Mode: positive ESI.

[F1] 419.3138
strong (>30%): 149.023 [C8H5O3+] 275.163 [C17H23O3+] 419.318 [C26H43O4+ (precursor)]
medium (5-30%): 57.072 71.087 85.102 [C6H13+] 127.149 [C9H19+] 293.177 [C17H25O4+] 314.983
weak (<5%): 121.033 167.044 299.014 315.022
Call: [M+H]+ of C26H42O4; a weak lead is Diisononyl phthalate, CC(C)CCCCCCOC(=O)c1ccccc1C(=O)OCCCCCCC(C)C or something close to it. Likely class: Benzene and substituted derivatives. Confidence 0.60. tR 5.0 min.
Possible structures for C26H42O4 [M+H]+ (probability): Diisononyl phthalate, CC(C)CCCCCCOC(=O)c1ccccc1C(=O)OCCCCCCC(C)C (0.60) | Bis(3,5,5-trimethylhexyl) phthalate, CC(CCOC(=O)c1ccccc1C(=O)OCCC(C)CC(C)(C)C)CC(C)(C)C (0.08) | not listed (0.32)

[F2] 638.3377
strong (>30%): 621.310 [C33H51O7P2+ (NH3 lost)]
medium (5-30%): 509.184 [C25H35O7P2+] 565.247 [C29H43O7P2+ (C4H11N lost)] 638.332 [C33H54NO7P2+ (precursor)]
weak (<5%): 335.177 453.122
Call: Tentative composition C33H54NO7P2+. Confidence 0.59. tR 5.0 min.
Possible structures for C33H50O7P2 [M+NH4]+ (probability): CC(C)(C)c1ccc(OP2OCC3(CO2)COP(=O)(Oc2ccc(C(C)(C)C)cc2C(C)(C)C)OC3)c(C(C)(C)C)c1 (0.39) | not listed (0.61)

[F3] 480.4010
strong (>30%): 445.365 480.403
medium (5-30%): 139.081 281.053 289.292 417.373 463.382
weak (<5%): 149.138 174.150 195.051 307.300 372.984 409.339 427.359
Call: Tentative composition C29H54NO4+. Another ion of the same compound would help confirm this. tR 5.2 min.

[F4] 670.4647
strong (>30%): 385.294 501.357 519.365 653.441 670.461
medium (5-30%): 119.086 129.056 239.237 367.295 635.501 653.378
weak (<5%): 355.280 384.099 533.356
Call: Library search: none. Tentative formulas, best first: C35H64N3O9+, score 0.25. Precursor loses NH3 to 653.441. By mass alone: 129.056 C6H9O3+, 119.086 C9H11+. tR 5.2 min.

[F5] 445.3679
strong (>30%): 445.368 [C29H49O3+ (precursor)]
medium (5-30%): 139.075 [C8H11O2+] 289.291 [C21H37+] 307.298 403.352 417.375 [C28H49O2+ (CO lost)] 427.358 [C29H47O2+ (H2O lost)]
weak (<5%): 137.060 [C8H9O2+] 163.148 [C12H19+] 165.093 [C10H13O2+] 193.087 [C11H13O3+] 375.281 385.340 399.378
Call: Ion formula C29H49O3+; adduct and structure open. Confidence 0.98. tR 5.8 min.

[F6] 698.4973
strong (>30%): 413.326 [C24H45O5+] 547.396 681.471 [C42H65O7+ (NH3 lost)] 698.502 [C42H68NO7+ (precursor)]
medium (5-30%): 119.086 [C9H11+] 267.268 [C18H35O+] 413.353 529.385
weak (<5%): 249.254 264.268 [C18H34N+] 264.278 395.305 518.504 529.408
Call: Tentative composition C42H68NO7+. Confidence 0.64. tR 6.0 min.
Possible structures for C42H64O7 [M+NH4]+ (probability): CCCCCCCCCCCCCCCCCC(=O)OCC(O)C1OC(c2ccc(C)c(C)c2)OC2COC(c3ccc(C)c(C)c3)OC21 (0.23) | not listed (0.77)

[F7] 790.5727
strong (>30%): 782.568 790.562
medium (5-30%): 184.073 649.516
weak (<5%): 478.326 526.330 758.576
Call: Tentative composition C46H81NO7P+. tR 6.3 min.

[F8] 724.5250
strong (>30%): 361.274 [C23H37O3+] 364.262 [C18H39NO4P+] 583.508 [C39H67O3+] 724.526 [C41H75NO7P+ (precursor)]
medium (5-30%): 203.180 [C15H23+] 266.283 279.268 [C19H35O+] 484.281 [C25H43NO6P+] 706.507
weak (<5%): 269.226 [C20H29+] 330.281 438.297
Call: Tentatively the lipid PE O-36:5 (C41H74NO7P, [M+H]+). Confidence 0.59. tR 6.7 min.

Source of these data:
Source: Homo sapiens
Material: fasted plasma
Method: positive mode QTOF
Clinical group: healthy control
Study: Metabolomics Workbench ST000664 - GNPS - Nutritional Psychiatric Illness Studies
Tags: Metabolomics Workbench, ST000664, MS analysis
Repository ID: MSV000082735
